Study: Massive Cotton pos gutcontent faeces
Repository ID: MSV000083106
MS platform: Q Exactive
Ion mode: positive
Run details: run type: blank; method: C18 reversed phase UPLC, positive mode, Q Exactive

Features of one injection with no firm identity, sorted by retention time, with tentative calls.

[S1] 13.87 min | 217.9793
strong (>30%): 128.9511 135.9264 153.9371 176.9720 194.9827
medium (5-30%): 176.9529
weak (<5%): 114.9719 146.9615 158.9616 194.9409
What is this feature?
Likely inorganic or metal-containing ion. (p = 0.80)

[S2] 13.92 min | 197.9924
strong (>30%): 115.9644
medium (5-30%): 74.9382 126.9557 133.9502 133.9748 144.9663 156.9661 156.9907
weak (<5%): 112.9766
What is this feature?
Likely inorganic or metal-containing ion. (p = 0.80)

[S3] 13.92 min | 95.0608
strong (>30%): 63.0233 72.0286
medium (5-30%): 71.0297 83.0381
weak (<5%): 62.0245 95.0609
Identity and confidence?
Tentative composition C5H7N2+. The call may need more than this one scan. Much of the strong signal is not assigned to this ion.

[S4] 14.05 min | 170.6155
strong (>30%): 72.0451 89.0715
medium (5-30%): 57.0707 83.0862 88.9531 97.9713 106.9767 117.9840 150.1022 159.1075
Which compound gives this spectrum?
Not annotated.

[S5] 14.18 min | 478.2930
strong (>30%): 306.2791 [C20H36NO+ loss of C3H9O6P]
medium (5-30%): 86.0971 [C5H12N+] 216.1246 [C10H18NO4+] 256.8813
weak (<5%): 53.0721 79.0876 129.1151 388.8646
What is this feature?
Ion C23H45NO7P+, likely [M+H]+ of C23H44NO7P; structure open. Likely class: Glycerophospholipids. (p = 0.82).
Candidates for C23H44NO7P [M+H]+, with the chance of each: 46% GP-NAE 18:2, CCCCCC=CCC=CCCCCCCCC(=O)NCCOP(=O)(O)OCC(O)CO | 54% not listed

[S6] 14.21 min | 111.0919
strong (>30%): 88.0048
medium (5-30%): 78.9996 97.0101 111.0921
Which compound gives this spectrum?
Tentative composition C6H11N2+. The call may need more than this one scan. Much of the strong signal is not assigned to this ion.

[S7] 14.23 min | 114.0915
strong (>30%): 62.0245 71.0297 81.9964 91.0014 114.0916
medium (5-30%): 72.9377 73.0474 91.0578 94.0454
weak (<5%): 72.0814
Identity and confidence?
Tentative composition C6H12NO+. This ion alone may not settle the call. Much of the strong signal is not assigned to this ion.

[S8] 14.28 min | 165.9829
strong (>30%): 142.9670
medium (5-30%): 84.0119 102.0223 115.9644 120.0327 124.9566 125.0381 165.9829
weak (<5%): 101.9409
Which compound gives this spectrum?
Likely inorganic or metal-containing ion. This scan alone may not settle the call. (p = 0.78)

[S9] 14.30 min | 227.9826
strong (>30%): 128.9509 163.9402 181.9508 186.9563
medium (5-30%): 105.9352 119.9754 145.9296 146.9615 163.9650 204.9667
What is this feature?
Likely inorganic or metal-containing ion. (p = 0.80)

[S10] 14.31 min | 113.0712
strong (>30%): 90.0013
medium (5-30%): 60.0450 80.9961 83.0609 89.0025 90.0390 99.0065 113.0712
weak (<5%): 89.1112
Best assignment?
Tentative composition C5H9N2O+. The call may need more than this one scan. Much of the strong signal is not assigned to this ion.

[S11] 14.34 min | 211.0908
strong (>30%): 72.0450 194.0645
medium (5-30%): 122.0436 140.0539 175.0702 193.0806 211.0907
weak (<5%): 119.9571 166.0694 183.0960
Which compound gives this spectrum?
Tentative formulas, best first: C10H15N2OS+, score 0.67. Top candidate: [M+H]+ of C10H14N2OS. Assuming C10H15N2OS+: fragment formulas: 194.0645 C10H12NOS+, 193.0806 C10H13N2S+, 183.0960 C9H15N2S+, 166.0694 C9H12NS+, 140.0539 C7H10NS+, 72.0450 C3H6NO+. Neutral losses: NH3 to 194.0645.

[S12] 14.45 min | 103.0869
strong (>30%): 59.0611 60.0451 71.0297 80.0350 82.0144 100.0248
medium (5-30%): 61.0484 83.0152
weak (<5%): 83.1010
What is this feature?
Tentative composition C4H11N2O+. This ion alone may not settle the call. Much of the strong signal is not assigned to this ion.

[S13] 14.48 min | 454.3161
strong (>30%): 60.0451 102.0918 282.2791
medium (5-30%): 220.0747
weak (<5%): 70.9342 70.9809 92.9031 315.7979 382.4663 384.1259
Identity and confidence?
Tentative formulas, best first: C25H44NO6+, score 0.60. Assuming C25H44NO6+: assigned ions: 282.2791 C18H36NO+, 102.0918 C5H12NO+, 60.0451 C2H6NO+.

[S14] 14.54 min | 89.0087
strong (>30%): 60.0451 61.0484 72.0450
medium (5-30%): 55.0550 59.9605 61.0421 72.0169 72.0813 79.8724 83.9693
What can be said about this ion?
No annotation.

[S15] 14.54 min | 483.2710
strong (>30%): 311.2582 [C19H35O3+ loss of C3H9O6P]
medium (5-30%): 57.9026 124.0785 155.0107 [C3H8O5P+] 216.9744 [C3H6O9P+] 216.9847 263.8190 408.8622 424.0419 442.3008
Which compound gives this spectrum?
Likely the lipid LPG 16:1 (C22H43O9P, [M+H]+). This scan alone may not settle the call. (p = 0.73)

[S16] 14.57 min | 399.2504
strong (>30%): 57.0706 [C4H9+] 101.0964 [C6H13O+] 149.0449 167.0555 199.0730 [C6H16O5P+] 299.1621 [C12H28O6P+ loss of C6H12O]
medium (5-30%): 55.0549 [C4H7+] 83.0862 [C6H11+] 143.0104 [C2H8O5P+] 399.2503 [C18H40O7P+ precursor]
Best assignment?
Likely Tri(butoxyethyl)phosphate, CCCCOCCOP(=O)(OCCOCCCC)OCCOCCCC or a close isomer (C18H39O7P, [M+H]+). (p = 0.77).
Candidates for C18H39O7P [M+H]+, with the chance of each: 47% Tri(butoxyethyl)phosphate, CCCCOCCOP(=O)(OCCOCCCC)OCCOCCCC | 53% not listed

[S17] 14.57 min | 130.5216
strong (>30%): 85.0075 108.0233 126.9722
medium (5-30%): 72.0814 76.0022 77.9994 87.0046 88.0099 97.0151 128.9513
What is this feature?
Unassigned.

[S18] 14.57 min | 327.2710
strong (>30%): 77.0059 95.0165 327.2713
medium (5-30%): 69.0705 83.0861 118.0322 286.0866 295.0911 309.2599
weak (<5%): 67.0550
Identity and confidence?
Small ions: 83.0861 C6H11+, 69.0705 C5H9+.

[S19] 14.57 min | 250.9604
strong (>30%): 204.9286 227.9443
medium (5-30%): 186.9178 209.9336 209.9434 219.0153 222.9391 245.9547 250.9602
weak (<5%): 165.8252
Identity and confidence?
Likely inorganic or metal-containing ion. (p = 0.80)

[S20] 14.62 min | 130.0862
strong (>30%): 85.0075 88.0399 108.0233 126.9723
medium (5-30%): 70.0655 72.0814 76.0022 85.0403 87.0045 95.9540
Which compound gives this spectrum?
Ion formula C6H12NO2+; adduct and structure open. Much of the strong signal is not assigned to this ion.

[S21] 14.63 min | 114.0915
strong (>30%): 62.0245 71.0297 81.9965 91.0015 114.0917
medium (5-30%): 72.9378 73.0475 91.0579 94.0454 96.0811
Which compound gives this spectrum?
Tentative composition C6H12NO+. May be an in-source fragment. Much of the strong signal is not assigned to this ion.

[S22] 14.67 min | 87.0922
strong (>30%): 70.0658 [C4H8N+ loss of NH3] 87.0922 [C4H11N2+ precursor]
medium (5-30%): 59.0610 [C2H7N2+ loss of C2H4]
weak (<5%): 60.0451
What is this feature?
Tentatively Piperazine, C1CNCCN1 (C4H10N2, [M+H]+). (p = 0.69).
Candidates for C4H10N2 [M+H]+, with the chance of each: 69% Piperazine, C1CNCCN1 | 4% pyrrolidin-3-amine, NC1CCNC1 | 27% not listed

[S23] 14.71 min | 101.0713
strong (>30%): 59.0611 [C2H7N2+ loss of C2H2O] 60.0451 [C2H6NO+ loss of C2H3N]
medium (5-30%): 101.0715 [C4H9N2O+ precursor]
weak (<5%): 83.0609
Identity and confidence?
Tentative composition C4H9N2O+. (p = 0.88)

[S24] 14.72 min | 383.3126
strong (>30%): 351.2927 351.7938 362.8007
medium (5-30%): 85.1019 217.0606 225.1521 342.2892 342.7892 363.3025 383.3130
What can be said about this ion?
Small ions: 85.1019 C6H13+.

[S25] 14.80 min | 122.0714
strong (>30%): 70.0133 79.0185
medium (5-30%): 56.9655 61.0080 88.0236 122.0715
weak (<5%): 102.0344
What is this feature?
Tentative composition C6H8N3+. This ion alone may not settle the call. Much of the strong signal is not assigned to this ion.

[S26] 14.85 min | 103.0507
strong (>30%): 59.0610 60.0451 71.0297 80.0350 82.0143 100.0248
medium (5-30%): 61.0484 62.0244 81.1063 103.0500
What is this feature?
Ion C3H7N2O2+, likely [M+H]+ of C3H6N2O2; structure open. Much of the strong signal is not assigned to this ion.

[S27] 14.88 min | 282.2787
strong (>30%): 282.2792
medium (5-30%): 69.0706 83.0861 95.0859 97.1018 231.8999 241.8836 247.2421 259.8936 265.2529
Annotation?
Ion formula C18H36NO+; adduct and structure open.

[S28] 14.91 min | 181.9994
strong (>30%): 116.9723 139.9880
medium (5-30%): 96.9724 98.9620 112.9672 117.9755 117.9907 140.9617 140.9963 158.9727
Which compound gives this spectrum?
Likely inorganic or metal-containing ion. (p = 0.80)

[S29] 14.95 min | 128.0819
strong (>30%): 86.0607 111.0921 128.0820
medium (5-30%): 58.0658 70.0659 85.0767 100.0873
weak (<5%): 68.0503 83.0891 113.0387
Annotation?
Tentative composition C5H10N3O+.

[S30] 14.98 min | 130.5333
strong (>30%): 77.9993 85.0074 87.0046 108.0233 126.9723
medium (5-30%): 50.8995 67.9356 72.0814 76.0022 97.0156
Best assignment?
No annotation.

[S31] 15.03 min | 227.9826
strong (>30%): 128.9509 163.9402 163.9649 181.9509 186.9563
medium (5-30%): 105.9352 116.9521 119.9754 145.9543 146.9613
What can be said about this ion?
Likely inorganic or metal-containing ion. (p = 0.80)

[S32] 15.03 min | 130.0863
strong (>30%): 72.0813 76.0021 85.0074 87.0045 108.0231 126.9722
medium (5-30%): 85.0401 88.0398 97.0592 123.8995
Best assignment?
Ion formula C6H12NO2+; adduct and structure open. Much of the strong signal is not assigned to this ion.

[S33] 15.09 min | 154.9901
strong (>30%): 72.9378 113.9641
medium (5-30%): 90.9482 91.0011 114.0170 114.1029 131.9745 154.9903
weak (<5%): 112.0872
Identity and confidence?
Likely iron adduct ion: FeC4H7N2O+. (p = 0.91)

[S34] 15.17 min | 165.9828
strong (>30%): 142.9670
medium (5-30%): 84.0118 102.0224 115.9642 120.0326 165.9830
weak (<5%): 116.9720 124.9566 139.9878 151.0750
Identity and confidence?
Likely inorganic or metal-containing ion. This scan alone may not settle the call. (p = 0.78)
